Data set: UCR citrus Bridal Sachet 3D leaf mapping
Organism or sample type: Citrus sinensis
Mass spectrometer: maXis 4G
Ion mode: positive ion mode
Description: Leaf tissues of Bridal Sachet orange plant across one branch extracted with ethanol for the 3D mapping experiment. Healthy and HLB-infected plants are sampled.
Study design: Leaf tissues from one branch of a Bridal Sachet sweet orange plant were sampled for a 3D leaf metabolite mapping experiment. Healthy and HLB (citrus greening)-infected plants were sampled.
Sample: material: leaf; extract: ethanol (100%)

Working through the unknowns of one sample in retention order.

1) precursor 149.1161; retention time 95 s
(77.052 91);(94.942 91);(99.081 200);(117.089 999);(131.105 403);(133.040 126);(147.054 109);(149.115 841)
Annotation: Tentative formulas, best first: C7H17O3+ (score 0.89, explains 62%). If right, neutral C7H16O3, [M+H]+. If C7H17O3+: main product ions: 131.105 C7H15O2+, 117.089 C6H13O2+, 99.081 C6H11O+. Neutral losses: H2O to 131.105, CH4O to 117.089.

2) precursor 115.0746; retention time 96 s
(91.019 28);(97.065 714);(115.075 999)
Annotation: C6H11O2+; most likely C6H10O2 as [M+H]+. No structure assigned.
Peak formulas, by exact mass: 115.075 precursor; 97.065 C6H9O+ (H2O lost)
Structure candidates for C6H10O2 [M+H]+, most likely first: Gamma-Caprolactone, CCC1CCC(=O)O1 30%; other 70%

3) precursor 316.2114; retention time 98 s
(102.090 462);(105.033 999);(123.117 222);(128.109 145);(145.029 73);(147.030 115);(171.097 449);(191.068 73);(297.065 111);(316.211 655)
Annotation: Tentative composition C16H30NO5+. This spectrum alone may not be enough to confirm it.
Peak formulas, by exact mass: 316.211 precursor; 145.029 C9H5O2+; 123.117 C9H15+; 105.033 C7H5O+; 102.090 C5H12NO+
